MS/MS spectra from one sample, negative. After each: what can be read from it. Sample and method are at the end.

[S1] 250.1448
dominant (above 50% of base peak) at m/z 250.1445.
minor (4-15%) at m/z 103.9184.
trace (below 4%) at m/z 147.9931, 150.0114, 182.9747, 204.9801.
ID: Reads as inorganic or metal-containing ion. A better scan would help confirm this. RT 11.7 min. CE 21.5.

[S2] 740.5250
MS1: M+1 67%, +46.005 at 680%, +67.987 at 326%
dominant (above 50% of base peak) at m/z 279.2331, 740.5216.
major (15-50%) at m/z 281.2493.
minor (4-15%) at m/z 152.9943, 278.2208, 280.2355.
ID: Ion C41H75NO8P-, likely [M-H]- of C41H76NO8P; structure open. Class: Glycerophospholipids. A better scan would help confirm this. RT 11.7 min. CE 21.5.
Annotated peaks: 279.2331 = C18H31O2- | 281.2493 = C18H33O2- | 740.5216 = C41H75NO8P- (precursor)

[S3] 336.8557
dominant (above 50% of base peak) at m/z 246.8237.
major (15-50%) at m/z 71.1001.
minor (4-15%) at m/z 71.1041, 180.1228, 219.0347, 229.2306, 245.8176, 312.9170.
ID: Reads as inorganic or metal-containing ion. A better scan would help confirm this. RT 11.7 min. CE 21.5.

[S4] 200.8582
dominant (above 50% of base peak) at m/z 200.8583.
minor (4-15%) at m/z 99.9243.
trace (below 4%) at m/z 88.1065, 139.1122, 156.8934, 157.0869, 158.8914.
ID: Reads as inorganic or metal-containing ion. RT 11.7 min. CE 21.5.

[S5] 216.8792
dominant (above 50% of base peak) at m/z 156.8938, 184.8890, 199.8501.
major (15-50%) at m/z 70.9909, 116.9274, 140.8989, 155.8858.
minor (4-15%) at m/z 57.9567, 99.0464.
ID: Reads as inorganic or metal-containing ion. The spectrum may be mixed. RT 11.7 min. CE 21.5.

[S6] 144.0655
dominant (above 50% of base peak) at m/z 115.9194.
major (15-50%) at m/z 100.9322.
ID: Reads as inorganic or metal-containing ion. RT 11.7 min. CE 21.5.

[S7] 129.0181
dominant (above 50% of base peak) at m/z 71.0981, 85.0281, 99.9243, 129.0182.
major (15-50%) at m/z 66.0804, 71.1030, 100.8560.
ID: Reads as inorganic or metal-containing ion. A better scan would help confirm this. The spectrum may be mixed. RT 11.7 min. CE 21.5.

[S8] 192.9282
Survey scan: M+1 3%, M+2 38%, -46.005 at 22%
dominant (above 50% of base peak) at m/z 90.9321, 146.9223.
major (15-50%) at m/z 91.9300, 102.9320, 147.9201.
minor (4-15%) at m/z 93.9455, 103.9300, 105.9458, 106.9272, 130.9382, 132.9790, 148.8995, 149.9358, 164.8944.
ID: Reads as inorganic or metal-containing ion. RT 11.7 min. CE 21.5.

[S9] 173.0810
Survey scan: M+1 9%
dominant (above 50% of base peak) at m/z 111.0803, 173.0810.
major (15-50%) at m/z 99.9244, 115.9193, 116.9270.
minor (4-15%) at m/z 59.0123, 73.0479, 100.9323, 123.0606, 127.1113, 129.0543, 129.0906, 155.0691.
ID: Reads as inorganic or metal-containing ion. A better scan would help confirm this. RT 11.7 min. CE 21.5.

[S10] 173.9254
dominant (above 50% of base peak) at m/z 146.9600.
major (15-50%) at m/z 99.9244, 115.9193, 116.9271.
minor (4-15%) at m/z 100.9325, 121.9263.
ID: Reads as inorganic or metal-containing ion. RT 11.7 min. CE 21.5.

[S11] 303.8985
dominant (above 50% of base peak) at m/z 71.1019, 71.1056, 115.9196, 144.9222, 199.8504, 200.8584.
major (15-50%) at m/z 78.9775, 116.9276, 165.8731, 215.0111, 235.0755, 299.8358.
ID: Reads as inorganic or metal-containing ion. A better scan would help confirm this. RT 11.7 min. CE 21.5.

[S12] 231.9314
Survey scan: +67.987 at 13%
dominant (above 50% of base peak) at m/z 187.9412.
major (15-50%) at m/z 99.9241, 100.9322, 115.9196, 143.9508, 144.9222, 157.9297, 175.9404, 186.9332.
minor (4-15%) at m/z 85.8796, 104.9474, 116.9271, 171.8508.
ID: Reads as inorganic or metal-containing ion. RT 11.7 min. CE 21.5.

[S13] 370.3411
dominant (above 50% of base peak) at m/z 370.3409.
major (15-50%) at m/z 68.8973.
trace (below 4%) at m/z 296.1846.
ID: Best ion formula, uncertain: C23H45O3-. What was isolated is the M+1 isotope of that ion. The spectrum may be mixed. RT 11.7 min. CE 21.5.

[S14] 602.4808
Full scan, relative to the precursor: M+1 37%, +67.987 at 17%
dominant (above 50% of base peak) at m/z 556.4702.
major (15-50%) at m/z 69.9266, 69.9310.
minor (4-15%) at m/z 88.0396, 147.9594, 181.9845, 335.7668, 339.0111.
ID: Best ion formula, uncertain: C37H64NO5-. A better scan would help confirm this. RT 11.8 min. CE 21.5.

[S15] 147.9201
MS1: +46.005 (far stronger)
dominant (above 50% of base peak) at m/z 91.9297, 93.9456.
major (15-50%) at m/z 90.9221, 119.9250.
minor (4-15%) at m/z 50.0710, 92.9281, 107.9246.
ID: Reads as inorganic or metal-containing ion. RT 11.8 min. CE 21.5.

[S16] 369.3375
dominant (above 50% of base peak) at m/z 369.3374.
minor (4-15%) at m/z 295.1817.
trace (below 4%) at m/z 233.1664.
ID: Composition C23H45O3-; not identified further. A better scan would help confirm this. The spectrum may be mixed. RT 11.8 min. CE 21.5.

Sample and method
Source: Solanum lycopersicum
Acquired on: Thermo Q Exactive Plus Orbitrap
Treatment: hypoxia (48 h waterlogging)
Material: roots
Strain: Moneymaker
Method: C30 reversed phase, negative mode
Extract: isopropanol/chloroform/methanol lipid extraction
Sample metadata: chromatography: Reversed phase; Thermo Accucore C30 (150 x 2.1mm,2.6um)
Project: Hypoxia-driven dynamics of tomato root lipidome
